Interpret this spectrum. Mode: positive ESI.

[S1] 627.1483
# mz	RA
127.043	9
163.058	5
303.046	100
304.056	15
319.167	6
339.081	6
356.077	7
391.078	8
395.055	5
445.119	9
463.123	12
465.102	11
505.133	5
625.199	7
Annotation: Likely formula C27H30O17 ([M+H]+, ion C27H31O17+). A better scan would help confirm this. RT = 2.0 min.
Peak assignments: m/z 303.046 C15H11O7+; m/z 319.167 C22H23O2+; m/z 445.119 C15H25O15+; m/z 463.123 C22H23O11+; m/z 465.102 C21H21O12+

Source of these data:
Sample origin: Citrus sinensis
Acquired on: maXis 4G
Extract: ethanol (100%)
Material: leaf
Title: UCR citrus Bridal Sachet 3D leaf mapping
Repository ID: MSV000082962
